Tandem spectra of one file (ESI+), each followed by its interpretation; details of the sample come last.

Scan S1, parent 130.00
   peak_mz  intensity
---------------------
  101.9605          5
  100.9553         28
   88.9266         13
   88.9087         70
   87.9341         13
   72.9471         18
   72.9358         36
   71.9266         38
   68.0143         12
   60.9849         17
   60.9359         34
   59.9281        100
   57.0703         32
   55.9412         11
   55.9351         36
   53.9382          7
Reads as inorganic or metal-containing ion. Confidence 0.80. Retention 38 s.

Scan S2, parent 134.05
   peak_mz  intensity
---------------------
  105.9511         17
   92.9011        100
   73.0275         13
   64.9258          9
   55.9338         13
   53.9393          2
Reads as inorganic or metal-containing ion. Confidence 0.80. Retention 36 s.

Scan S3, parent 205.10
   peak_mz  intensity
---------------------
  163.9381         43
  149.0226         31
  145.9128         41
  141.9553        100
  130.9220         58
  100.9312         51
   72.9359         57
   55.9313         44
Reads as inorganic or metal-containing ion. This scan alone may not settle the call. Confidence 0.78. Retention 37 s.

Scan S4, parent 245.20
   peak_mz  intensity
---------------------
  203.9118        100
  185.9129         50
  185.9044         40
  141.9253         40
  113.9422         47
Reads as inorganic or metal-containing ion. This scan alone may not settle the call. Confidence 0.78. Retention 38 s.

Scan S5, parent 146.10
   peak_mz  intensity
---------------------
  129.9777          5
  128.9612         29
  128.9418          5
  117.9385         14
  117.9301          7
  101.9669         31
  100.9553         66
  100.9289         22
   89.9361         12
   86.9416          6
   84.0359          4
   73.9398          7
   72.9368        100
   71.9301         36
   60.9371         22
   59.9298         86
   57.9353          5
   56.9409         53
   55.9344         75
Reads as inorganic or metal-containing ion. Confidence 0.80. Retention 37 s.

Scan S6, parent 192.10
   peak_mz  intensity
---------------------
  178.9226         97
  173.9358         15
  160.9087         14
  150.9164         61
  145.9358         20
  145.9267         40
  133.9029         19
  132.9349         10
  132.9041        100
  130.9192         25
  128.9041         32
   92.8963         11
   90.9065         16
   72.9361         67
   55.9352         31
Reads as inorganic or metal-containing ion. Confidence 0.80. Retention 37 s.

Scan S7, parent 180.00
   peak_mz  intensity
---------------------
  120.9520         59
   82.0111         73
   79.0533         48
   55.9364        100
Reads as inorganic or metal-containing ion. This scan alone may not settle the call. Confidence 0.78. Retention 38 s.

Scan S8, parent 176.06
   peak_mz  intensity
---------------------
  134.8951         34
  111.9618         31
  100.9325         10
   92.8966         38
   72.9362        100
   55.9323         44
Reads as inorganic or metal-containing ion. Confidence 0.80. Retention 38 s.

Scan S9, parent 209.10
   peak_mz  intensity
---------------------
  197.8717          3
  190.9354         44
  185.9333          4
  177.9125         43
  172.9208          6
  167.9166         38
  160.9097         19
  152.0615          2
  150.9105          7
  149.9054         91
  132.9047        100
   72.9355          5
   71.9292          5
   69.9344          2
Reads as inorganic or metal-containing ion. Confidence 0.80. Retention 38 s.

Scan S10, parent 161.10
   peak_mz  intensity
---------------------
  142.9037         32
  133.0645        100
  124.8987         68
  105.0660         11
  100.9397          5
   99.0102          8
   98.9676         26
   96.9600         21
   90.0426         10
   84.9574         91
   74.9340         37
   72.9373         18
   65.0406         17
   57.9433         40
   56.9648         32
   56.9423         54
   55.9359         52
Reads as inorganic or metal-containing ion. Confidence 0.80. Retention 37 s.

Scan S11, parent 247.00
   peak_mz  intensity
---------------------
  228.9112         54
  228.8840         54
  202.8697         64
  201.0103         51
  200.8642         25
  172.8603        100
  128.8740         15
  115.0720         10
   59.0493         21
Reads as inorganic or metal-containing ion. This scan alone may not settle the call. Confidence 0.78. Retention 38 s.

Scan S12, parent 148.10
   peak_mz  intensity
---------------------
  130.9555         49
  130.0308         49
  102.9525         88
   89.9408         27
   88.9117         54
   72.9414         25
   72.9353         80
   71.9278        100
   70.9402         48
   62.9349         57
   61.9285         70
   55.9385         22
Reads as inorganic or metal-containing ion. This scan alone may not settle the call. Confidence 0.78. Retention 36 s.

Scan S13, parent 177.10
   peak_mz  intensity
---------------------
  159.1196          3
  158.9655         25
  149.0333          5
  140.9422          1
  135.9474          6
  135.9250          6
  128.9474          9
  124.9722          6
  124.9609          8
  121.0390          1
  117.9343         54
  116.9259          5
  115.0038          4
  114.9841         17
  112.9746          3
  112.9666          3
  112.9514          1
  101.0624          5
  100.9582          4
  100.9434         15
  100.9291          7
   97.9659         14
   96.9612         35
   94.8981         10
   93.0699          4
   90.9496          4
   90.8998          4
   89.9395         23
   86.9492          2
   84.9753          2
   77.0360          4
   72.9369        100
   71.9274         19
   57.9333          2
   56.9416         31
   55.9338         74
Reads as inorganic or metal-containing ion. Confidence 0.80. Retention 37 s.

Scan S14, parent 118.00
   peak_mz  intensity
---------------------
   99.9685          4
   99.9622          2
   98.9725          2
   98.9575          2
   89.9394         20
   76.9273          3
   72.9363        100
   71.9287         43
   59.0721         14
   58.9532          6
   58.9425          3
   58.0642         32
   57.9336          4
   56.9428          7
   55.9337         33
Reads as inorganic or metal-containing ion. Confidence 0.80. Retention 37 s.

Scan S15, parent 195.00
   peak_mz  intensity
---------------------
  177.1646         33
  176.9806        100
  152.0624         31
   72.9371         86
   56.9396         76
Reads as inorganic or metal-containing ion. This scan alone may not settle the call. Confidence 0.78. Retention 38 s.

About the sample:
Source: Mus musculus
Mass spectrometer: ABI Sciex 5600 TripleTOF
Preparation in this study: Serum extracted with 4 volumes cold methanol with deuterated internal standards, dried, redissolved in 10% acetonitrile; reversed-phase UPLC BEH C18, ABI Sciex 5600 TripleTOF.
This injection: genotype: wild type; treatment: PCB126; material: serum
Study: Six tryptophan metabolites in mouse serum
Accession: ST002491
